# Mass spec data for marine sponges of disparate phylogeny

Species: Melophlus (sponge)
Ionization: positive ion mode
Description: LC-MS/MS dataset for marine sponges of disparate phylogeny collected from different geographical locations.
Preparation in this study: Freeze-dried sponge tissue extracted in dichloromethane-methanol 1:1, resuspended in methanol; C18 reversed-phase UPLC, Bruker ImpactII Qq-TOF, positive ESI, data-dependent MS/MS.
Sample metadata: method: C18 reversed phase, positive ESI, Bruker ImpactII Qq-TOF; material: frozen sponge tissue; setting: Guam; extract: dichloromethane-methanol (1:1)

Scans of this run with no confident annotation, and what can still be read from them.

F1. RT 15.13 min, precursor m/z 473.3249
95.085[11] C7H11+
107.085[7] C8H11+
109.101[10] C8H13+
121.101[5] C9H13+
123.117[7] C9H15+
149.132[5] C11H17+
163.147[6] C12H19+
315.232[100] C21H31O2+ (C8H14O3 lost)
316.236[20]
ID: Best ion formula, uncertain: C29H45O5+. Estimated probability 0.81.

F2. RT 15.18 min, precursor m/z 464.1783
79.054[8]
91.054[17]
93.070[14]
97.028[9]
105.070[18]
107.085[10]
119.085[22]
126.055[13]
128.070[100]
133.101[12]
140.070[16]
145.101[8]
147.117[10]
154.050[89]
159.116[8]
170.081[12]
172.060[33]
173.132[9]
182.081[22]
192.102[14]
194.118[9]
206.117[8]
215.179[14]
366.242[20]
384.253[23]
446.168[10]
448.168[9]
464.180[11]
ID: By mass alone: 173.132 C13H17+, 159.116 C12H15+, 147.117 C11H15+, 145.101 C11H13+, 133.101 C10H13+, 119.085 C9H11+, 107.085 C8H11+, 105.070 C8H9+, 93.070 C7H9+, 91.054 C7H7+, 79.054 C6H7+. Possible markers: 91.054 (benzyl or tropylium). Ranked ion formulas (unconfirmed): C25H26N3O6+, score 0.08.

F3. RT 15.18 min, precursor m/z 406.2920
118.086[7] C5H12NO2+
404.316[2]
406.293[100] C22H41NNaO4+ (precursor)
ID: Likely formula C22H41NO4 ([M+Na]+, ion C22H41NNaO4+). Another ion of the same compound would help confirm this. Estimated probability 0.88.

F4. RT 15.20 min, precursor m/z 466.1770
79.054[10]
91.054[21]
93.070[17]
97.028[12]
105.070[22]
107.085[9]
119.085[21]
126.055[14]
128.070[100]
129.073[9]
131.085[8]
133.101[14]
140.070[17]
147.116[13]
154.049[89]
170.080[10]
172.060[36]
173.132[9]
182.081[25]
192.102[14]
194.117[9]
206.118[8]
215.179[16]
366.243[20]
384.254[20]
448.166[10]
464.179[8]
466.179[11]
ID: Losses from the precursor: H2O to 448.166. By mass alone: 173.132 C13H17+, 147.116 C11H15+, 133.101 C10H13+, 131.085 C10H11+, 119.085 C9H11+, 107.085 C8H11+, 105.070 C8H9+, 93.070 C7H9+, 91.054 C7H7+, 79.054 C6H7+. Possible markers: 91.054 (benzyl or tropylium). Ranked ion formulas (unconfirmed): C22H26F2N3O6+, score 0.14.

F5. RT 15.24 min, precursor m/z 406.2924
104.071[10] C4H10NO2+
118.086[8] C5H12NO2+
128.070[4] C6H10NO2+
154.048[6] C7H8NO3+
372.230[5]
376.285[6]
404.258[6]
404.315[9]
406.293[100] C22H41NNaO4+ (precursor)
ID: Best ion formula, uncertain: C22H41NNaO4+. Estimated probability 0.58.

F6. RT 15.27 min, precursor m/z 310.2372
95.085[4] C7H11+
110.060[3] C6H8NO+
126.055[4] C6H8NO2+ (C12H24O lost)
128.070[6] C6H10NO2+ (C12H22O lost)
140.070[13] C7H10NO2+ (C11H22O lost)
166.086[10] C9H12NO2+ (C9H20O lost)
292.227[3] C18H30NO2+ (H2O lost)
310.237[100] C18H32NO3+ (precursor)
ID: Tentatively CCCCCCCCCCCC(=O)c1c(O)c(C)n(C)c1O or a related isomer (C18H31NO3, [M+H]+). Estimated probability 0.65.
Chance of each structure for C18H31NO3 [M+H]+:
  0.42 CCCCCCCCCCCC(=O)c1c(O)c(C)n(C)c1O
  0.03 2-dodecanimidoyl-3,4-dihydroxycyclohex-2-en-1-one, CCCCCCCCCCCC(=N)C1=C(O)C(O)CCC1=O
  0.55 none of these

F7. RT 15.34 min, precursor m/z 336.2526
81.070[2] C6H9+
83.086[2] C6H11+
86.060[2] C4H8NO+
95.086[5] C7H11+
97.028[4] C5H5O2+
109.101[4] C8H13+
110.060[4] C6H8NO+
112.076[2] C6H10NO+
113.023[2] C5H5O3+
114.055[5] C5H8NO2+
124.076[2] C7H10NO+
126.055[9] C6H8NO2+
128.070[20] C6H10NO2+
138.055[3] C7H8NO2+ (C13H26O lost)
138.091[2] C8H12NO+ (C12H22O2 lost)
140.034[9] C6H6NO3+ (C14H28 lost)
140.070[23] C7H10NO2+ (C13H24O lost)
152.071[3] C8H10NO2+ (C12H24O lost)
154.050[40] C7H8NO3+ (C13H26 lost)
154.086[3] C8H12NO2+ (C12H22O lost)
155.053[2]
158.045[2]
166.086[15] C9H12NO2+ (C11H22O lost)
172.060[14]
180.102[3] C10H14NO2+ (C10H20O lost)
182.081[4] C9H12NO3+ (C11H22 lost)
318.243[8] C20H32NO2+ (H2O lost)
336.253[100] C20H34NO3+ (precursor)
ID: Likely formula C20H33NO3 ([M+H]+, ion C20H34NO3+). Estimated probability 0.80.

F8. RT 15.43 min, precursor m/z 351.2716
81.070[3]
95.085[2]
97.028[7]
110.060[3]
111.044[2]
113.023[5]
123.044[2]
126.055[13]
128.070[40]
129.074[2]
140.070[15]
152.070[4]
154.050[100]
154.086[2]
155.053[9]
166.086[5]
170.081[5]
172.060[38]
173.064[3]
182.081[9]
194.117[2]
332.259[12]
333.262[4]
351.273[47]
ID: Ion formula C21H36NO3+; adduct and structure open. What was isolated is the M+1 isotope of that ion. Estimated probability 0.94.

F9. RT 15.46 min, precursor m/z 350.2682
81.070[1]
86.060[1]
95.086[1]
97.028[3] C5H5O2+
110.060[1]
113.023[2] C5H5O3+
123.044[1]
126.055[5] C6H8NO2+
128.070[18] C6H10NO2+
129.074[1]
140.070[7] C7H10NO2+
152.070[1]
154.050[46] C7H8NO3+ (C14H28 lost)
155.053[3]
166.086[3] C9H12NO2+ (C12H24O lost)
170.081[2]
172.060[17]
173.064[1]
182.081[4] C9H12NO3+ (C12H24 lost)
194.118[1]
332.259[6] C21H34NO2+ (H2O lost)
333.262[1]
350.269[100] C21H36NO3+ (precursor)
ID: Likely formula C21H35NO3 ([M+H]+, ion C21H36NO3+). Estimated probability 0.77.

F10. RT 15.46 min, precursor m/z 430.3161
90.055[9] C3H8NO2+
95.085[2]
104.070[100] C4H10NO2+
105.074[4]
109.101[2]
118.086[2]
279.268[3]
342.301[6] C20H40NO3+ (C3H4O3 lost)
368.316[20] C22H42NO3+ (CH2O3 lost)
369.320[5]
370.296[12] C21H40NO4+ (C2H4O2 lost)
371.299[3]
398.291[15] C22H40NO5+ (CH4O lost)
399.295[3]
430.317[35] C23H44NO6+ (precursor)
ID: Best ion formula, uncertain: C23H44NO6+. Estimated probability 0.75.

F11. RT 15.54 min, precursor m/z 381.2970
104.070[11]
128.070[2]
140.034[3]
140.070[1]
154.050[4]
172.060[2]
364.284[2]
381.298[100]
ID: Ion formula C21H42NaO4+; adduct and structure open. Another ion of the same compound would help confirm this.

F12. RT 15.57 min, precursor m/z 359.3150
71.086[12] C5H11+
81.070[13] C6H9+
83.086[9] C6H11+
85.101[12] C6H13+
95.086[30] C7H11+
97.101[16] C7H13+
109.101[21] C8H13+
111.116[9] C8H15+
114.055[4]
118.086[9]
123.117[12] C9H15+
126.054[6]
128.071[37]
137.132[9] C10H17+
140.034[4]
140.071[8]
154.050[43]
170.081[5]
172.060[23]
182.082[11]
194.118[8]
249.258[9] C18H33+ (C3H10O4 lost)
267.268[87] C18H35O+ (C3H8O3 lost)
268.272[15]
285.279[9] C18H37O2+ (C3H6O2 lost)
341.305[100] C21H41O3+ (H2O lost)
342.309[23]
344.259[33]
ID: A weak lead: MG 18:0, C21H42O4, [M+H]+. Estimated probability 0.58.

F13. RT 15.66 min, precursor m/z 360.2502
81.070[3] C6H9+
95.086[5] C7H11+
109.101[2] C8H13+
114.055[5] C5H8NO2+
126.055[5] C6H8NO2+
128.071[14] C6H10NO2+
140.034[6] C6H6NO3+
140.070[6] C7H10NO2+
154.050[15] C7H8NO3+
158.044[3]
168.065[3] C8H10NO3+ (C12H25Na lost)
170.081[3] C8H12NO3+ (C12H23Na lost)
172.060[6]
182.081[4] C9H12NO3+ (C11H23Na lost)
194.117[3] C11H16NO2+ (C9H19NaO lost)
267.268[4] C18H35O+ (C2NNaO2 lost)
341.304[5]
344.258[17]
358.235[2]
360.251[100] C20H35NNaO3+ (precursor)
ID: Ion formula C20H35NNaO3+; adduct and structure open. Another ion of the same compound would help confirm this. Estimated probability 0.92.

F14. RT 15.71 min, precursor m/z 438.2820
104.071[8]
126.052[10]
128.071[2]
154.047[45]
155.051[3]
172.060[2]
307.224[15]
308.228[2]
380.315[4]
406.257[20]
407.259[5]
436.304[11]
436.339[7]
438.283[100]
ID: Losses from the precursor: CH4O to 406.257. By mass alone: 128.071 C6H10NO2+, 104.071 C4H10NO2+.

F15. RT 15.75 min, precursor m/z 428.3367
81.070[4] C6H9+
88.076[5] C4H10NO+
93.070[3]
95.086[7] C7H11+
98.060[16] C5H8NO+
104.071[92] C4H10NO2+
105.073[4]
114.055[8] C5H8NO2+
116.071[47] C5H10NO2+
118.086[38] C5H12NO2+
126.055[57] C6H8NO2+
127.059[3]
140.034[9] C6H6NO3+
140.070[3]
152.071[11] C8H10NO2+
158.081[4] C7H12NO3+
281.248[4] C18H33O2+ (C6H13NO3 lost)
368.317[7] C22H42NO3+ (C2H4O2 lost)
390.160[49]
391.163[10]
392.157[31]
393.161[6]
394.157[4]
396.312[11] C23H42NO4+ (CH4O lost)
397.315[3]
426.135[6]
426.358[4]
428.338[100] C24H46NO5+ (precursor)
ID: Likely formula C24H45NO5 ([M+H]+, ion C24H46NO5+). Estimated probability 0.84.

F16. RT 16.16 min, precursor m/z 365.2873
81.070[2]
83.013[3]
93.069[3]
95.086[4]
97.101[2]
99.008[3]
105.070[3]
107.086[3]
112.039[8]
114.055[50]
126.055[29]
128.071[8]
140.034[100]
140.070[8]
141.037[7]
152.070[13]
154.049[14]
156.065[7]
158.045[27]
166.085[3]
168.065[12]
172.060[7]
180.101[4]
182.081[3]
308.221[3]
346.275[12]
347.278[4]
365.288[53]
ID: Likely formula C22H37NO3 ([M+H]+, ion C22H38NO3+). What was isolated is the M+1 isotope of that ion. Estimated probability 0.73.

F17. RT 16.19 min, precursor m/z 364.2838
83.013[2]
83.086[1]
95.086[1]
97.029[1]
99.008[2]
109.028[1]
112.039[4] C5H6NO2+
114.055[25] C5H8NO2+
115.058[1]
124.075[1]
126.055[14] C6H8NO2+
127.058[1]
128.071[2] C6H10NO2+
140.034[51] C6H6NO3+
140.070[3] C7H10NO2+
141.037[3]
152.071[6] C8H10NO2+
154.050[4] C7H8NO3+
156.065[3] C7H10NO3+
158.045[15]
168.065[6] C8H10NO3+ (C14H28 lost)
172.060[1]
180.102[2]
192.102[1]
308.222[1]
346.274[6] C22H36NO2+ (H2O lost)
347.276[1]
364.285[100] C22H38NO3+ (precursor)
ID: Likely formula C22H37NO3 ([M+H]+, ion C22H38NO3+). Estimated probability 0.82.

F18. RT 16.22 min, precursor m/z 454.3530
81.070[4]
90.055[3]
95.086[5] C7H11+
102.056[4]
104.071[88] C4H10NO2+
105.073[6]
107.086[3]
109.101[5] C8H13+
118.086[4] C5H12NO2+
123.117[3]
134.081[3]
291.268[9] C20H35O+ (C6H13NO4 lost)
362.305[8] C23H40NO2+ (C3H8O3 lost)
394.332[100] C24H44NO3+ (C2H4O2 lost)
395.336[24]
396.338[3]
412.343[6] C24H46NO4+ (C2H2O lost)
451.322[5]
452.282[18]
454.353[13] C26H48NO5+ (precursor)
ID: Likely formula C26H47NO5 ([M+H]+, ion C26H48NO5+). Estimated probability 0.74.

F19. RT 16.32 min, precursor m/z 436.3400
118.086[68] C5H12NO2+
408.348[6]
422.364[11]
434.324[5]
436.341[100] C24H47NNaO4+ (precursor)
ID: Likely formula C24H47NO4 ([M+Na]+, ion C24H47NNaO4+). Class: Carboxylic acids and derivatives. Another ion of the same compound would help confirm this. Estimated probability 0.78.
